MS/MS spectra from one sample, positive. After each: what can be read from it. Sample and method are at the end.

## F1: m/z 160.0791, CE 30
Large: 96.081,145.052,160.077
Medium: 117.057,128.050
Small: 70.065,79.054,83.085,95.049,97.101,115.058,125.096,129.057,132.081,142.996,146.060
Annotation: By mass alone: 96.081 C6H10N+. The spectrum may be mixed. RT 0.5 min.

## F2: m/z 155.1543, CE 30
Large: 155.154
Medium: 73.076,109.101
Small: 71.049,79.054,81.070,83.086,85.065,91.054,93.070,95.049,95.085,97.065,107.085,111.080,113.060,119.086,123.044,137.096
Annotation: Likely formula C9H18N2 ([M+H]+, ion C9H19N2+). Confidence 0.83. RT 0.5 min.
Fragment ions: 155.154 precursor; 109.101 C8H13+ (loss of CH6N2); 95.085 C7H11+ (loss of C2H8N2); 83.086 C6H11+ (loss of C3H8N2); 81.070 C6H9+ (loss of C3H10N2); 79.054 C6H7+ (loss of C3H12N2); 73.076 C3H9N2+ (loss of C6H10)

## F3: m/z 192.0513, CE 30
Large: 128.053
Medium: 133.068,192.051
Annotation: [M+H]+ of C7H13NOS2, probably 1-isothiocyanato-5-(methylsulfinyl)pentane, C[S+]([O-])CCCCCN=C=S. Confidence 0.74. RT 0.5 min.
Fragment ions: 192.051 precursor; 133.068 C6H13OS+ from *CCCCC[S+](C)[O-]; 128.053 C6H10NS+ from *CCCCCN=C=S
Chance of each structure for C7H13NOS2 [M+H]+: 1-isothiocyanato-5-(methylsulfinyl)pentane, C[S+]([O-])CCCCCN=C=S 0.74; not listed 0.26

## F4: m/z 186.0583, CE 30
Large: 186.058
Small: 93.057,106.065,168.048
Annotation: Best ion formula, uncertain: C8H12NO2S+. This spectrum alone may not be enough to confirm it. Confidence 0.79. RT 0.6 min.
Fragment ions: 186.058 precursor; 168.048 C8H10NOS+ (loss of H2O); 106.065 C7H8N+ (loss of CH4O2S); 93.057 C6H7N+•

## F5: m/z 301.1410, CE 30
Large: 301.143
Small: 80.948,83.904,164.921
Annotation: Composition C16H22NaO4+; not identified further. Another ion of the same compound would help confirm this. RT 0.3 min.

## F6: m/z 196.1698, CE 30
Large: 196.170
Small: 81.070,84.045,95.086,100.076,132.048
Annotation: Composition C12H22NO+; not identified further. Confidence 0.98. RT 0.4 min.
Fragment ions: 196.170 precursor; 100.076 C5H10NO+ (loss of C7H12); 95.086 C7H11+ (loss of C5H11NO); 84.045 C4H6NO+ (loss of C8H16); 81.070 C6H9+ (loss of C6H13NO)

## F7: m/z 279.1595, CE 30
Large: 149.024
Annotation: [M+H]+ of C16H22O4; a weak lead is Dibutyl phthalate, CCCCOC(=O)c1ccccc1C(=O)OCCCC or something close to it. Likely class: Benzene and substituted derivatives. Confidence 0.61. RT 0.5 min.
Fragment ions: 149.024 C8H5O3+ (loss of C8H18O)
Chance of each structure for C16H22O4 [M+H]+: Dibutyl phthalate, CCCCOC(=O)c1ccccc1C(=O)OCCCC 0.47; Diisobutyl phthalate, CC(C)COC(=O)c1ccccc1C(=O)OCC(C)C 0.06; Octyl hydrogen phthalate, CCCCCCCCOC(=O)c1ccccc1C(=O)O 0.05; not listed 0.42

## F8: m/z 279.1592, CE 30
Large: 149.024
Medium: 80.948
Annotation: Likely formula C16H22O4 ([M+H]+, ion C16H23O4+). Likely class: Benzene and substituted derivatives. Confidence 1.00. RT 0.4 min.
Fragment ions: 149.024 C8H5O3+ (loss of C8H18O)
Chance of each structure for C16H22O4 [M+H]+: Dibutyl phthalate, CCCCOC(=O)c1ccccc1C(=O)OCCCC 0.30; Diisobutyl phthalate, CC(C)COC(=O)c1ccccc1C(=O)OCC(C)C 0.07; not listed 0.63

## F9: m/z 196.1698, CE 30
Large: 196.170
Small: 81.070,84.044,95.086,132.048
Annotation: Composition C12H22NO+; not identified further. RT 0.4 min.

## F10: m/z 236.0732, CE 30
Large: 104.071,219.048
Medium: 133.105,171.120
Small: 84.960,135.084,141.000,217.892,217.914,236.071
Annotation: Precursor loses NH3 to 219.048. By mass alone: 104.071 C4H10NO2+. RT 0.4 min.

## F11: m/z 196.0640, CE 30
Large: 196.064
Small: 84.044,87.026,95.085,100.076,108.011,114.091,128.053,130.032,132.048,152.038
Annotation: [M+H]+ of C6H13NO4S, probably MES, O=S(=O)(O)CCN1CCOCC1. Confidence 0.74. The spectrum may be mixed. RT 0.4 min.
Fragment ions: 196.064 precursor; 152.038 C4H10NO3S+ (loss of C2H4O); 132.048 C5H10NOS+ (loss of CH2O2 + H2O); 130.032 C5H8NOS+ (loss of CH6O3); 114.091 C6H12NO+ from *CCN1CCOCC1; 108.011 C2H6NO2S+ (loss of C4H8O2); 100.076 C5H10NO+ methylene-morpholinium; 87.026 C4H7S+ (loss of C2H7NO4); 84.044 C4H6NO+ (loss of C2H8O3S)
Chance of each structure for C6H13NO4S [M+H]+: MES, O=S(=O)(O)CCN1CCOCC1 0.74; CC(=O)CN(C)CCS(=O)(=O)O 0.07; not listed 0.19

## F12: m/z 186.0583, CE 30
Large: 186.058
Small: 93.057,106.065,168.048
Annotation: Best ion formula, uncertain: C8H12NO2S+. This spectrum alone may not be enough to confirm it. Confidence 0.77. RT 0.4 min.
Fragment ions: 186.058 precursor; 168.048 C8H10NOS+ (loss of H2O); 106.065 C7H8N+ (loss of CH4O2S); 93.057 C6H7N+•

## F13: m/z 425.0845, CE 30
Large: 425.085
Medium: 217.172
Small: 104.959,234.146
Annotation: Composition C17H22KO10+; not identified further. Another ion of the same compound would help confirm this. RT 0.4 min.

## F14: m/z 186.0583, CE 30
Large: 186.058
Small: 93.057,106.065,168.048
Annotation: Best ion formula, uncertain: C8H12NO2S+. This spectrum alone may not be enough to confirm it. Confidence 0.82. RT 0.5 min.
Fragment ions: 186.058 precursor; 168.048 C8H10NOS+ (loss of H2O); 106.065 C7H8N+ (loss of CH4O2S); 93.057 C6H7N+•

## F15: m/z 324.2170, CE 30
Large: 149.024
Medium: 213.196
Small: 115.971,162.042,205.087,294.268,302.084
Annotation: Best ion formula, uncertain: C18H30NO4+. Likely class: Benzene and substituted derivatives. Confidence 0.82. RT 0.4 min.
Fragment ions: 149.024 C8H5O3+ (loss of C10H25NO)

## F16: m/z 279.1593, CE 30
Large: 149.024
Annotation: [M+H]+ of C16H22O4; a weak lead is Dibutyl phthalate, CCCCOC(=O)c1ccccc1C(=O)OCCCC or something close to it. Likely class: Benzene and substituted derivatives. Confidence 0.61. RT 0.6 min.
Fragment ions: 149.024 C8H5O3+ (loss of C8H18O)
Chance of each structure for C16H22O4 [M+H]+: Dibutyl phthalate, CCCCOC(=O)c1ccccc1C(=O)OCCCC 0.48; Diisobutyl phthalate, CC(C)COC(=O)c1ccccc1C(=O)OCC(C)C 0.07; Octyl hydrogen phthalate, CCCCCCCCOC(=O)c1ccccc1C(=O)O 0.05; MEHP, CCCCC(CC)COC(=O)c1ccccc1C(=O)O 0.04; not listed 0.36

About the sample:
Organism or sample type: Arabidopsis thaliana
Instrument: Thermo Q Exactive HF hybrid Orbitrap
Sample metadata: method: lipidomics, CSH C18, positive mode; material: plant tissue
Study: Arabidopsis Nit1 knockout metabolomics
Repository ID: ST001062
